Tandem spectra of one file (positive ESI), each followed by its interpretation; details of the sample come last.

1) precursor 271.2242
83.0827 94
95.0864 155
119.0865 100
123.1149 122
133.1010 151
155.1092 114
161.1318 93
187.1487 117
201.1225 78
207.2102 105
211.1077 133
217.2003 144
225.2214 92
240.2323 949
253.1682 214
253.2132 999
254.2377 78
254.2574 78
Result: Precursor loses H2O to 253.2132. RT = 43 s

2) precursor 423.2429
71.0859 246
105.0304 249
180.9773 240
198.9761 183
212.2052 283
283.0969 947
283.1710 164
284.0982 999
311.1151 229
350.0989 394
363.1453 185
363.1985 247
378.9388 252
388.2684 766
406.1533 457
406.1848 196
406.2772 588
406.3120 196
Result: By mass alone: 71.0859 C5H11+. RT = 64 s

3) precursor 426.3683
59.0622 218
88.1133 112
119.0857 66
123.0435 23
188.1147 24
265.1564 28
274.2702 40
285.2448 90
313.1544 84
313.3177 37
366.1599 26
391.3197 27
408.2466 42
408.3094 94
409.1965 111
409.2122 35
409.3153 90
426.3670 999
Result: By mass alone: 119.0857 C9H11+. RT = 65 s

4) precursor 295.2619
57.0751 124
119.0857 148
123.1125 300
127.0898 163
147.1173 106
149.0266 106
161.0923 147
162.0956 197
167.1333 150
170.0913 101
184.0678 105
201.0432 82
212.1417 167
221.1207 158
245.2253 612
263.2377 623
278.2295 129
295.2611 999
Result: C19H35O2+; most likely C19H34O2 as [M+H]+. No structure assigned. RT = 120 s

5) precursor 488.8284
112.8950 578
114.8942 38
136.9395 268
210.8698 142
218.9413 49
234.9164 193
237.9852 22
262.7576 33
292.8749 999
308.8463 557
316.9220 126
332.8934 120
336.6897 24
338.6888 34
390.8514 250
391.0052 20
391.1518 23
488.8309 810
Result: Reads as inorganic or metal-containing ion. RT = 24 s

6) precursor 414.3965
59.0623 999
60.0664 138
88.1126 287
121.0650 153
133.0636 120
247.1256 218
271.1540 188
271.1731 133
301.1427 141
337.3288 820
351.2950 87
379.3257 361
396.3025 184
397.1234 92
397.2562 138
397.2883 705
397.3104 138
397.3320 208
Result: By mass alone: 121.0650 C8H9O+, 88.1126 C5H14N+. RT = 113 s

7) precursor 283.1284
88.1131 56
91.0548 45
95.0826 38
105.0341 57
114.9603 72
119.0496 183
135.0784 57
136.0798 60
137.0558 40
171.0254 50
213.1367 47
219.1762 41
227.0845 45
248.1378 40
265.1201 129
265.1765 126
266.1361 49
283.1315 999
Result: By mass alone: 91.0548 C7H7+. RT = 31 s

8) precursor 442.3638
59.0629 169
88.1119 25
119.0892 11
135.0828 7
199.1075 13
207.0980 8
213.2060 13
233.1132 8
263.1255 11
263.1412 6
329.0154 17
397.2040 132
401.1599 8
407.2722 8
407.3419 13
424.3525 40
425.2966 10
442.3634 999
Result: Precursor loses H2O to 424.3525. By mass alone: 88.1119 C5H14N+. RT = 78 s

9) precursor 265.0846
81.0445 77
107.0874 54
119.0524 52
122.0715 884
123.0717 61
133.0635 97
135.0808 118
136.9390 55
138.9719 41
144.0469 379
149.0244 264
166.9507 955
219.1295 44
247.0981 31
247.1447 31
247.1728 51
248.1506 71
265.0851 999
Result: By mass alone: 135.0808 C9H11O+, 81.0445 C4H5N2+. RT = 28 s

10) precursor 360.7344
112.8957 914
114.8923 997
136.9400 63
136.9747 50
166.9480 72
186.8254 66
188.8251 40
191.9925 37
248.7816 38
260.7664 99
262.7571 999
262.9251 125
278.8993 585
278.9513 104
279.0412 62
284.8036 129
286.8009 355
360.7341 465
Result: Reads as inorganic or metal-containing ion. RT = 23 s

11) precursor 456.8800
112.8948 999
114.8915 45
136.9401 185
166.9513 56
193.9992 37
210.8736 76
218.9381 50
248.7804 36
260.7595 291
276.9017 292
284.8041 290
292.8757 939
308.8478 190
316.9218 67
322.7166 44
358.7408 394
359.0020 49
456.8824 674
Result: Reads as inorganic or metal-containing ion. RT = 24 s

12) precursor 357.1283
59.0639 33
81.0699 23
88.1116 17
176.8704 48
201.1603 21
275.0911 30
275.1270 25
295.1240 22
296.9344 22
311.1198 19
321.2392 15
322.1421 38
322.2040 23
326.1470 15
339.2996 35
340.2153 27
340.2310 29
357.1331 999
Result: By mass alone: 88.1116 C5H14N+, 81.0699 C6H9+. RT = 31 s

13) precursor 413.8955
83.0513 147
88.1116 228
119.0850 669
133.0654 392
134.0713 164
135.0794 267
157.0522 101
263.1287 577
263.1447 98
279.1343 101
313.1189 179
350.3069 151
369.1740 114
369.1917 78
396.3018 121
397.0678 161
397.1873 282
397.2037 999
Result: By mass alone: 119.0850 C9H11+, 88.1116 C5H14N+. RT = 46 s

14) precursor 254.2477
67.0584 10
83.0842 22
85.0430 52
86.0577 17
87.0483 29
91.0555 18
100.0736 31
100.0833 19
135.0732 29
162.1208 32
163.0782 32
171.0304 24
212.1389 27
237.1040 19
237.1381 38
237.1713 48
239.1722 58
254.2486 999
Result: Best ion formula, uncertain: C16H32NO+. This scan alone may not settle the call. RT = 112 s

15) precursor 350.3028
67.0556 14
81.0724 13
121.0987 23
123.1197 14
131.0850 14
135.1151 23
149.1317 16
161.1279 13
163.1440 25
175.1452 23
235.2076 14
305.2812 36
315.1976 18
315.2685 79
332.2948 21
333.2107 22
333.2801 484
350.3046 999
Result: Candidate ion formulas, none certain: C22H40NO2+, score 0.75. If right, neutral C22H39NO2, [M+H]+. Under C22H40NO2+: fragment formulas: 333.2801 C22H37O2+, 332.2948 C22H38NO+, 315.2685 C22H35O+. RT = 56 s

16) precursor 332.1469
105.0340 91 C7H5O+ benzoyl
149.0600 999 C9H9O2+ (*CCOC(=O)c1ccccc1)
187.1120 52 C13H15O+
297.2400 21
315.1244 178 C18H19O5+ (NH3 lost)
315.1947 131
Result: [M+NH4]+ of C18H18O5, probably Diethylene glycol dibenzoate, O=C(OCCOCCOC(=O)c1ccccc1)c1ccccc1. RT = 38 s.
Ranked candidates for C18H18O5 [M+NH4]+: Diethylene glycol dibenzoate, O=C(OCCOCCOC(=O)c1ccccc1)c1ccccc1, p=0.86; none of these, p=0.14

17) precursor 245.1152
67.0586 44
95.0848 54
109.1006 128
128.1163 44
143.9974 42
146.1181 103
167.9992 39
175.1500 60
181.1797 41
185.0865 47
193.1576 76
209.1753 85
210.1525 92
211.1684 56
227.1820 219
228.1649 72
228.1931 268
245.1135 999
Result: By mass alone: 146.1181 C7H16NO2+, 109.1006 C8H13+, 95.0848 C7H11+. RT = 31 s

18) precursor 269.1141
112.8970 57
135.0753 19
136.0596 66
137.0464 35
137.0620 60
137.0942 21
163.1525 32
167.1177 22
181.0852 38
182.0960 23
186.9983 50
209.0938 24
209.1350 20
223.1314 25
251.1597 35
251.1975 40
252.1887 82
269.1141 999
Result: Precursor loses C2H4O2 to 209.0938. RT = 28 s

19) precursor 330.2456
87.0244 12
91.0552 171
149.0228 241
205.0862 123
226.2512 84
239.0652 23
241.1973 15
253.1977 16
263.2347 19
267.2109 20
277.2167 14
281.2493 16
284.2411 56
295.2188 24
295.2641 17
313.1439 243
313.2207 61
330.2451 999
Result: Precursor loses NH3 to 313.2207, CH2O2 to 284.2411. RT = 90 s

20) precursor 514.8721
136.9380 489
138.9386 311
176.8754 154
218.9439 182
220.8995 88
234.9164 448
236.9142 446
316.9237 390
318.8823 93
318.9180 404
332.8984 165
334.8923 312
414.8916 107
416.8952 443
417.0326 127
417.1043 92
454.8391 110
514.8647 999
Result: Reads as inorganic or metal-containing ion. RT = 27 s

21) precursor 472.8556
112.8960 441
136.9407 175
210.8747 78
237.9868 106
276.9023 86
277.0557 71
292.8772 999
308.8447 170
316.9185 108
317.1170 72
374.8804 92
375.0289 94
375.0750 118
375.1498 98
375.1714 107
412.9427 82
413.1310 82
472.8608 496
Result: Reads as inorganic or metal-containing ion. RT = 27 s

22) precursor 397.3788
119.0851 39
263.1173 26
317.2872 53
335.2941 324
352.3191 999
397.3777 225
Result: Candidate ion formulas, none certain: C24H49N2O2+, score 0.34. RT = 121 s

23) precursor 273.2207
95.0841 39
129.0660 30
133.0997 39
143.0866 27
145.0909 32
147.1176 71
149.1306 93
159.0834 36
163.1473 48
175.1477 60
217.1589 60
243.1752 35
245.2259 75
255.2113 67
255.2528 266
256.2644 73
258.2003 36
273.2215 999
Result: Best ion formula, uncertain: C19H29O+. RT = 117 s

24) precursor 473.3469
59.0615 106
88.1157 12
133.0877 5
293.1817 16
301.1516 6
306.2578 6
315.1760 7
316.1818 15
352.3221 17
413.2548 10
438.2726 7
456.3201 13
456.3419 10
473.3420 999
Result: Best ion formula, uncertain: C24H50NaO7+. This ion alone may not settle the call. RT = 108 s

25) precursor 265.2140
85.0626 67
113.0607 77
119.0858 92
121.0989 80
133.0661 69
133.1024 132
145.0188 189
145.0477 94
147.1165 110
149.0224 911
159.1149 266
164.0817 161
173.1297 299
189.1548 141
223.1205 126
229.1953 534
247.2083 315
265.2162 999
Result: By mass alone: 147.1165 C11H15+. RT = 59 s

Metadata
Organism: Homo sapiens
Study design: Huh-7 (HuH-7 Lok) hepatoma cells with stable overexpression or shRNA knockdown of NAFLD-associated genes (GCKR, PPP1R3B, TM6SF2) were lipid-starved and loaded with oleic acid. Untargeted lipidomics compares each modified line with its vector or non-targeting control.
Sample: time: 24 h; genotype: empty vector control; method: positive mode QTOF lipidomics; medium: delipidated serum DMEM; strain: HuH-7 Lok; treatment: oleic acid 200 uM; material: cultured hepatoma cells
Data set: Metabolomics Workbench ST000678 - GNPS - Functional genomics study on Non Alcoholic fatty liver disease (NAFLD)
